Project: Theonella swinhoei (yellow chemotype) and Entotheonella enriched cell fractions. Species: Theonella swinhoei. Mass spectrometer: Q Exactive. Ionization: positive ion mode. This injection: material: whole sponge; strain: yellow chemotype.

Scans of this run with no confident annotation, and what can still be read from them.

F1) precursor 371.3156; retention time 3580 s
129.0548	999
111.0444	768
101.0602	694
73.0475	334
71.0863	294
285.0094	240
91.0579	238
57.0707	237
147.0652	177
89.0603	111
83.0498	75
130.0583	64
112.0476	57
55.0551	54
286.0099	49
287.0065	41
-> Small ions: 129.0548 C6H9O3+, 111.0444 C6H7O2+, 101.0602 C5H9O2+, 89.0603 C4H9O2+, 71.0863 C5H11+. Formula: undetermined. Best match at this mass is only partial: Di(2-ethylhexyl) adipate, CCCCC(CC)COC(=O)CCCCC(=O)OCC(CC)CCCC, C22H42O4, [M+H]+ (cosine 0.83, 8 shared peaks).

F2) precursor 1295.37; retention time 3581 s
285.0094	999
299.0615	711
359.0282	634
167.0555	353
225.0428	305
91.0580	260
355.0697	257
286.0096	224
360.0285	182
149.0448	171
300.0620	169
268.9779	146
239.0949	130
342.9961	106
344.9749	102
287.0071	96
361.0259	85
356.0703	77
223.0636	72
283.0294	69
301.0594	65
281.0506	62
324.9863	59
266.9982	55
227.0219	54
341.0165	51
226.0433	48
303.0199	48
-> Reads as siloxane background ion. (p = 0.95)

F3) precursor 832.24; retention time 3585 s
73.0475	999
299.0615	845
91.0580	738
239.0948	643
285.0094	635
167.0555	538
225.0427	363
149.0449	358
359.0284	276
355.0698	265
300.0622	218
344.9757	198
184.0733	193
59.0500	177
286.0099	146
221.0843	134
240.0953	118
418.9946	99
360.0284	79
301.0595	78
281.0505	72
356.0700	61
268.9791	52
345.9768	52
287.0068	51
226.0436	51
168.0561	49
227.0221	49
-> Reads as siloxane background ion. (p = 0.95)

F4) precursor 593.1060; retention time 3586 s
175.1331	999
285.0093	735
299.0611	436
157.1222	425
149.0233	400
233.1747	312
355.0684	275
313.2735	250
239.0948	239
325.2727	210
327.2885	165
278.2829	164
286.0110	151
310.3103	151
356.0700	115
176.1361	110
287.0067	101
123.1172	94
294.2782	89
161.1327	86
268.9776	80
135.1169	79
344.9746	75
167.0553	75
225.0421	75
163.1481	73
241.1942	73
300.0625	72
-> Small ions: 135.1169 C10H15+, 123.1172 C9H15+. Formula: undetermined. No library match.

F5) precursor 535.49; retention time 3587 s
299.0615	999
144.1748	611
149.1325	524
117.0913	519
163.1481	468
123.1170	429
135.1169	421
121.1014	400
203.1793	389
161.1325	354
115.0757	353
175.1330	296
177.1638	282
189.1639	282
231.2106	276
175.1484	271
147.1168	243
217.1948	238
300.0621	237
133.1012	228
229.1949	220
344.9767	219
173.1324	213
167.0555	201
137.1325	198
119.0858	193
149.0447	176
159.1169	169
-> Small ions: 123.1170 C9H15+, 121.1014 C9H13+, 119.0858 C9H11+, 117.0913 C6H13O2+, 115.0757 C6H11O2+. Formula: undetermined. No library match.

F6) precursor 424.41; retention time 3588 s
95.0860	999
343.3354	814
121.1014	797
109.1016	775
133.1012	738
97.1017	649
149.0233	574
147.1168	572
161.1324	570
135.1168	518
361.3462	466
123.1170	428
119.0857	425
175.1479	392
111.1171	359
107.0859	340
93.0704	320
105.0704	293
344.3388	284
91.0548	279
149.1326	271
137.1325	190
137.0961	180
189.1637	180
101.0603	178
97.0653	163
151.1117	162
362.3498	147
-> Small ions: 123.1170 C9H15+, 121.1014 C9H13+, 109.1016 C8H13+, 97.1017 C7H13+, 95.0860 C7H11+. Formula: undetermined. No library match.

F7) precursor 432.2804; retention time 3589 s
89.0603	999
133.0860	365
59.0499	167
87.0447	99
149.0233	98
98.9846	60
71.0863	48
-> Small ions: 89.0603 C4H9O2+, 87.0447 C4H7O2+, 59.0499 C3H7O+. Possible markers: 89.0603 (polyethylene glycol unit). Formula: undetermined. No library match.

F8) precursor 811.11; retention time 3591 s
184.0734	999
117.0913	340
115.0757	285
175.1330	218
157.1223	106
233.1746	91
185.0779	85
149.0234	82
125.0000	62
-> Small ions: 117.0913 C6H13O2+, 115.0757 C6H11O2+. Formula: undetermined. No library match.

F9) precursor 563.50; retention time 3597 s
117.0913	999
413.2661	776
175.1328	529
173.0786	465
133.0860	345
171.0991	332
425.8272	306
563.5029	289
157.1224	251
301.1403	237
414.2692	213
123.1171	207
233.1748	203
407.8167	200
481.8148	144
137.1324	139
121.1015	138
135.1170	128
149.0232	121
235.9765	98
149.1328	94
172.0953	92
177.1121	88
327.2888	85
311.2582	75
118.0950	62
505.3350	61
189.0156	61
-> Small ions: 149.1328 C11H17+, 135.1170 C10H15+, 123.1171 C9H15+, 121.1015 C9H13+, 117.0913 C6H13O2+. Formula: undetermined. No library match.

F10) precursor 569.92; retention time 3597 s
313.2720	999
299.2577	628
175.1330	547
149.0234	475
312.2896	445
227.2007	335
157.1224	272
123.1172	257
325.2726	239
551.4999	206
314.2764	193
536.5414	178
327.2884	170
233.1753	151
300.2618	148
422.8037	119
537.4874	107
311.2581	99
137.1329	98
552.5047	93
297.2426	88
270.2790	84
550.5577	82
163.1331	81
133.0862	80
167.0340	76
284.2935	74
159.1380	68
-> Small ions: 137.1329 C10H17+, 123.1172 C9H15+. Formula: undetermined. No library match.

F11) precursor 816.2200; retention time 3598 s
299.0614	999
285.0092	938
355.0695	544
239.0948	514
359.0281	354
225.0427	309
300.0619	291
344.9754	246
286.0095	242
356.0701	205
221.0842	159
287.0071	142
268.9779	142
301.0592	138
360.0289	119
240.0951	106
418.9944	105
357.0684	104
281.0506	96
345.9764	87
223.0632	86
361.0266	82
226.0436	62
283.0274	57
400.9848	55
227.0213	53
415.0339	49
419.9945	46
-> Reads as siloxane background ion. (p = 0.95)

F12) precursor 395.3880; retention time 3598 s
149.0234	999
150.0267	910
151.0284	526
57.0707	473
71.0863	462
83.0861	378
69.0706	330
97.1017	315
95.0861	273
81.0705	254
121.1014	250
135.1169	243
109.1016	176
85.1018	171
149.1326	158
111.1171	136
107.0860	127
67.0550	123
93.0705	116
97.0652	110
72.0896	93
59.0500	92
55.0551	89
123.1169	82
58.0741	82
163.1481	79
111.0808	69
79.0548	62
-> Small ions: 97.1017 C7H13+, 95.0861 C7H11+, 83.0861 C6H11+, 71.0863 C5H11+, 69.0706 C5H9+. Formula: undetermined. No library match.

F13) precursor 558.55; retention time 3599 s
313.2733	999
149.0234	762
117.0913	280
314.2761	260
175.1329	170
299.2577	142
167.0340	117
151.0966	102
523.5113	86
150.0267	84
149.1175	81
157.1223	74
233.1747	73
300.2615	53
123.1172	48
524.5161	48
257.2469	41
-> Small ions: 149.1175 C7H17O3+, 117.0913 C6H13O2+. Formula: undetermined. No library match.

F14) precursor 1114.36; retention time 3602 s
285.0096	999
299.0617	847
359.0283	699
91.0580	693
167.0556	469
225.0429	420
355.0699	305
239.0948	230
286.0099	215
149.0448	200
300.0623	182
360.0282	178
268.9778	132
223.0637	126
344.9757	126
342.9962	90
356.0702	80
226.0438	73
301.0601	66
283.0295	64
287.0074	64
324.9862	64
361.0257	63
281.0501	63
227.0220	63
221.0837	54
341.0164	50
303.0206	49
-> Reads as siloxane background ion. (p = 0.95)

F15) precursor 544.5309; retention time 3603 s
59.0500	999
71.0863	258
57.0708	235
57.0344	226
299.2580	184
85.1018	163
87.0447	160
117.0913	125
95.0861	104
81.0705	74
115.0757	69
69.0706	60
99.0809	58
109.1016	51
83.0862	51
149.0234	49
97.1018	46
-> Small ions: 117.0913 C6H13O2+, 95.0861 C7H11+, 87.0447 C4H7O2+, 85.1018 C6H13+, 71.0863 C5H11+. Formula: undetermined. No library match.

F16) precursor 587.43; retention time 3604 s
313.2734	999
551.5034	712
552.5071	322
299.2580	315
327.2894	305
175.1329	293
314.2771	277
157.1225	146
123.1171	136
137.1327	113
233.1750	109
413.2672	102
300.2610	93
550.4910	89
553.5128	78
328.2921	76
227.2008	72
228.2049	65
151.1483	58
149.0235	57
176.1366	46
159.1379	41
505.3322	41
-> Small ions: 151.1483 C11H19+, 137.1327 C10H17+, 123.1171 C9H15+. Formula: undetermined. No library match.

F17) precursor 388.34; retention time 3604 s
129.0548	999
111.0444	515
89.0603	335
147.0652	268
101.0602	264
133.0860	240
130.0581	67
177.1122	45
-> Small ions: 129.0548 C6H9O3+, 111.0444 C6H7O2+, 101.0602 C5H9O2+, 89.0603 C4H9O2+. Possible markers: 89.0603 (polyethylene glycol unit). Formula: undetermined. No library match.

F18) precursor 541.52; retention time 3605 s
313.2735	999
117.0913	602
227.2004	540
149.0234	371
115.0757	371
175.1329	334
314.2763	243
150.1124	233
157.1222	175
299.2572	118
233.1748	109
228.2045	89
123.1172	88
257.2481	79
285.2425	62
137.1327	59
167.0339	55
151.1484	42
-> Small ions: 137.1327 C10H17+, 123.1172 C9H15+, 117.0913 C6H13O2+, 115.0757 C6H11O2+. Formula: undetermined. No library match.

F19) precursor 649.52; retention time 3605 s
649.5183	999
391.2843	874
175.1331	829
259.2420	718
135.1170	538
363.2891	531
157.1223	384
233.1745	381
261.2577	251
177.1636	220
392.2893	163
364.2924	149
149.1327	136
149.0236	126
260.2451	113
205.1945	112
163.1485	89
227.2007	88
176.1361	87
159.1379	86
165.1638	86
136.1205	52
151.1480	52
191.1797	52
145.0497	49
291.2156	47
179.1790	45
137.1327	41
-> Small ions: 163.1485 C12H19+, 149.1327 C11H17+, 135.1170 C10H15+. Formula: undetermined. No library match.
